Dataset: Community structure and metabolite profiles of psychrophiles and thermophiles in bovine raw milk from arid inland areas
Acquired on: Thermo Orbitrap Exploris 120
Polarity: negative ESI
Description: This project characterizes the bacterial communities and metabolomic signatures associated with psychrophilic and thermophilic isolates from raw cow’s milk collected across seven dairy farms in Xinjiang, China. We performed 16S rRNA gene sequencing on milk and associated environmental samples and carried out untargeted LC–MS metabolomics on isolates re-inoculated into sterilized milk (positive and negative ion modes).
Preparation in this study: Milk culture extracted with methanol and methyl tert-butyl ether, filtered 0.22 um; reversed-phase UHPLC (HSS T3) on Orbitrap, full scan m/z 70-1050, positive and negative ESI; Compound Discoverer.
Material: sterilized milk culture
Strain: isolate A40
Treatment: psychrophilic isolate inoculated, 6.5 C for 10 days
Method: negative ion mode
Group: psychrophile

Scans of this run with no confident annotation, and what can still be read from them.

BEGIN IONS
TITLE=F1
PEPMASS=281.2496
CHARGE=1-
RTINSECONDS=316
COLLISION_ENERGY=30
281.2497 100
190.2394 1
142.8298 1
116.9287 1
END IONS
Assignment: Ion formula C18H33O2-; adduct and structure open. Possibly formed in the source.

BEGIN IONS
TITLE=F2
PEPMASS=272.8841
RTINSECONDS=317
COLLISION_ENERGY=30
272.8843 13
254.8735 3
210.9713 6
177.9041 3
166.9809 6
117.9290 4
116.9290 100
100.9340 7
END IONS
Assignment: Reads as inorganic or metal-containing ion. The spectrum may be mixed.

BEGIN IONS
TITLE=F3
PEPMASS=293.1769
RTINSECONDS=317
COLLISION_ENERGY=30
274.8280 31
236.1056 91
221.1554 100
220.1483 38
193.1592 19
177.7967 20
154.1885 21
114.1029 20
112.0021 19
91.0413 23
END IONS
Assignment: Ion formula C17H25O4-; adduct and structure open. A better scan would help confirm this.
Peak formulas, by exact mass: m/z 236.1056 C13H16O4-•; m/z 221.1554 C14H21O2- (loss of C3H4O2); m/z 220.1483 C14H20O2-•; m/z 91.0413 C3H7O3-

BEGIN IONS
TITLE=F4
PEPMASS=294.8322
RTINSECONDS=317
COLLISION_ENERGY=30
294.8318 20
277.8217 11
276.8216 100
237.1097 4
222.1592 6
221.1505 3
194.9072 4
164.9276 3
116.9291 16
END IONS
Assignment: Reads as inorganic or metal-containing ion.

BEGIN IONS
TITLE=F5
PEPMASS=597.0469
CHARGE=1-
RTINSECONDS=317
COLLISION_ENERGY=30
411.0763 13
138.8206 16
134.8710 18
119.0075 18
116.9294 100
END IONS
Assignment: Reads as inorganic or metal-containing ion.

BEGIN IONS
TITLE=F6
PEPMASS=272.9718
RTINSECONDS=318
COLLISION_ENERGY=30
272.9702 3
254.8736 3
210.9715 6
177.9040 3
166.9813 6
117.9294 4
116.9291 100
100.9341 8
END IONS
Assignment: Reads as inorganic or metal-containing ion.

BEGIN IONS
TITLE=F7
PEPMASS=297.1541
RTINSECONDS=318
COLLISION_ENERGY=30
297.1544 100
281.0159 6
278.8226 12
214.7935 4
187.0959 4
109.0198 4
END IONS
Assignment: Tentative composition C16H25O3S-. A better scan would help confirm this. The spectrum may be mixed.

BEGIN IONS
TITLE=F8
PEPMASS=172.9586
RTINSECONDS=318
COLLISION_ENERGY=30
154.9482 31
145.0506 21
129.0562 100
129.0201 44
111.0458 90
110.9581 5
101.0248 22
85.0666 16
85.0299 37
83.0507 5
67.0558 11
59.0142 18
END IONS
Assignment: Mass differences fit H2O to 154.9482. No formula scored well. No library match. The spectrum may be mixed.

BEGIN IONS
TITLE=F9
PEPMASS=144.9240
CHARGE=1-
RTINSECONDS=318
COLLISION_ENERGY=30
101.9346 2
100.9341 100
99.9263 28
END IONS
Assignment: Reads as inorganic or metal-containing ion.

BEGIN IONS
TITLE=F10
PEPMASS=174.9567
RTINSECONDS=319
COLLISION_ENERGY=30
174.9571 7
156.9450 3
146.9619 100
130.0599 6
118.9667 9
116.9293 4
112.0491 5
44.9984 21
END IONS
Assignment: Reads as inorganic or metal-containing ion. A better scan would help confirm this.

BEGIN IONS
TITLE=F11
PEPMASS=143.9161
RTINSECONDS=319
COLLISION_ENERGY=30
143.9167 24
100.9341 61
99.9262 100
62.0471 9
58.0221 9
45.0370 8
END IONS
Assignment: Reads as inorganic or metal-containing ion.

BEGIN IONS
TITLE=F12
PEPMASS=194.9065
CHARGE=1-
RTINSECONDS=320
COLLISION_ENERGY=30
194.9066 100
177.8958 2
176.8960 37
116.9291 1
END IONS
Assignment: Reads as inorganic or metal-containing ion.

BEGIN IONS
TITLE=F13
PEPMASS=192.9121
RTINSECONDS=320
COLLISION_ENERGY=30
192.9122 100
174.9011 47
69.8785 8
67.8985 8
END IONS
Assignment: Reads as inorganic or metal-containing ion. A better scan would help confirm this.

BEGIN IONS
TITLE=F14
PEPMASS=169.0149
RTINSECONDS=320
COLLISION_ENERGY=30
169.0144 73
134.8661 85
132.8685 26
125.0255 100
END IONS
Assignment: [M-H]- of C7H6O5; best candidate, uncertain: Gallic acid, O=C(O)c1cc(O)c(O)c(O)c1.

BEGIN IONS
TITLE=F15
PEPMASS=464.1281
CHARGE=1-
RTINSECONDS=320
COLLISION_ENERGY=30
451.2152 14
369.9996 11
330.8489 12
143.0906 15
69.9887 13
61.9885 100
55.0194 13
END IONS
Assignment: Tentative formulas, best first: C15H30NO11S2- (score 0.29, explains 67%). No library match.
